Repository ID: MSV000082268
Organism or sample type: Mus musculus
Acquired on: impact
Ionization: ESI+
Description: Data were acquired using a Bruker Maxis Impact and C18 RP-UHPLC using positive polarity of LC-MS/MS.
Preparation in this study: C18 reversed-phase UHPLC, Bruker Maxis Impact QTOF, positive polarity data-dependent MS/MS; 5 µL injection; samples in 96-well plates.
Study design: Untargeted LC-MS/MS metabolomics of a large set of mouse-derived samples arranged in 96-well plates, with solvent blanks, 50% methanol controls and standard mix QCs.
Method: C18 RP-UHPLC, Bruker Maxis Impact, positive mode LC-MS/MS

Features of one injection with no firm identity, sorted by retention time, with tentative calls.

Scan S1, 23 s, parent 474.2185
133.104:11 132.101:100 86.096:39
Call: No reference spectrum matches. Tentative formulas, best first: C22H36NO8S+ (95% of fragment height). By mass alone: 86.096 C5H12N+. Commonly read as 86.096 (leucine or isoleucine immonium), though other structures fit.

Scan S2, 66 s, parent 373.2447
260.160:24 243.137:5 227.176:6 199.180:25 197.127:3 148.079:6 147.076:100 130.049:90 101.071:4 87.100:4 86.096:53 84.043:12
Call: Tentatively Ile-Ile-Gln, CCC(C)C(N)C(=O)NC(C(=O)NC(CCC(N)=O)C(=O)O)C(C)CC or a related isomer (C17H32N4O5, [M+H]+). Likely class: Polypeptides. Confidence 0.52.
Annotated peaks: m/z 86.096 C5H12N+; m/z 130.049 C5H8NO3+; m/z 147.076 C5H11N2O3+; m/z 199.180 C11H23N2O+; m/z 227.176 C12H23N2O2+; m/z 260.160 C11H22N3O4+
Candidates for C17H32N4O5 [M+H]+, with the chance of each: Leu-Leu-Gln, CC(C)CC(N)C(=O)NC(CC(C)C)C(=O)NC(CCC(N)=O)C(=O)O: 0.12; Ile-Ile-Gln, CCC(C)C(N)C(=O)NC(C(=O)NC(CCC(N)=O)C(=O)O)C(C)CC: 0.09; Leu-Ile-Gln, CCC(C)C(NC(=O)C(N)CC(C)C)C(=O)NC(CCC(N)=O)C(=O)O: 0.08; Ile-Leu-Gln, CCC(C)C(N)C(=O)NC(CC(C)C)C(=O)NC(CCC(N)=O)C(=O)O: 0.07; none of these: 0.64

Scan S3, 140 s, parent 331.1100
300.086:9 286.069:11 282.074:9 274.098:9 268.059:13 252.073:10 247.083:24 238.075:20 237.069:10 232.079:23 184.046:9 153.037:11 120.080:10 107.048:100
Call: Tentative composition C17H19N2O3S+. This scan alone may not settle the call. Confidence 0.70.
Annotated peaks: m/z 107.048 C7H7O+; m/z 120.080 C8H10N+; m/z 153.037 C8H9OS+; m/z 232.079 C13H14NOS+ (loss of C4H5NO2); m/z 237.069 C11H13N2O2S+ (loss of C6H6O); m/z 238.075 C11H14N2O2S+•

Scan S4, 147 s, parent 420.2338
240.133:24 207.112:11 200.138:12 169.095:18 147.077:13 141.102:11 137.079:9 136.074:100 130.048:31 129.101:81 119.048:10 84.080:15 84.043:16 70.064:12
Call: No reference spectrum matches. Formula: undetermined. By mass alone: 84.080 C5H10N+, 70.064 C4H8N+.

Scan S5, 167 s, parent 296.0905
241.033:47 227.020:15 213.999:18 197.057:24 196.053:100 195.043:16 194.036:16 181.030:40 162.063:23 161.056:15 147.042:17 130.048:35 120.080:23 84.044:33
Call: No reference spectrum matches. Formula: undetermined. By mass alone: 84.044 C4H6NO+. Commonly read as 84.044 (glutamate or glutamine fragment), though other structures fit.

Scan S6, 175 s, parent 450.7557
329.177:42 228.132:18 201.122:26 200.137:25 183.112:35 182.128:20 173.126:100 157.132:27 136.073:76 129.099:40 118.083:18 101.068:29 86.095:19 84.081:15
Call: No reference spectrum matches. Formula: undetermined. By mass alone: 84.081 C5H10N+. Commonly read as 84.081 (lysine or pipecolate immonium), though other structures fit.

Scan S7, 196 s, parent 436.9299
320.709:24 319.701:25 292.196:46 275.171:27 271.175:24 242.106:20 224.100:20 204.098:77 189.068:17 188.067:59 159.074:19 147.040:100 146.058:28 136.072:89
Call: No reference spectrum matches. Formula: undetermined.

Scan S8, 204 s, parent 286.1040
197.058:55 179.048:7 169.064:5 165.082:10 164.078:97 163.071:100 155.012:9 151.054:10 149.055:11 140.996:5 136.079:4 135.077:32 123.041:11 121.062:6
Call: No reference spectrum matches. Tentative formulas, best first: C11H16N3O6+ (79% of fragment height).

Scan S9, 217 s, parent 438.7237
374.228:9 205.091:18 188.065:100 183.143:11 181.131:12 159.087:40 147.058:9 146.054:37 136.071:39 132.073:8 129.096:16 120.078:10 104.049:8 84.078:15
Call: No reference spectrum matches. Formula: undetermined. By mass alone: 104.049 C7H6N+.

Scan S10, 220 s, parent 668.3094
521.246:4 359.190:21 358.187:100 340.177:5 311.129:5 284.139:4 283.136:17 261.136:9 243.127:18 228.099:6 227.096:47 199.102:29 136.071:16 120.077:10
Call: Tentative composition C35H43N5NaO7+. Another ion of the same compound would help confirm this. Confidence 0.62.
Annotated peaks: m/z 120.077 C3H10N3O2+; m/z 136.071 C3H10N3O3+; m/z 283.136 C10H20N4NaO4+; m/z 311.129 C20H15N4+

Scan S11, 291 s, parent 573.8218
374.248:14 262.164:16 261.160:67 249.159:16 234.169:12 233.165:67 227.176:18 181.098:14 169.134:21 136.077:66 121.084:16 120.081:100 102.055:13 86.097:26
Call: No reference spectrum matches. Formula: undetermined. By mass alone: 120.081 C8H10N+, 102.055 C4H8NO2+, 86.097 C5H12N+. Commonly read as 120.081 (phenylalanine immonium), 86.097 (leucine or isoleucine immonium), though other structures fit.
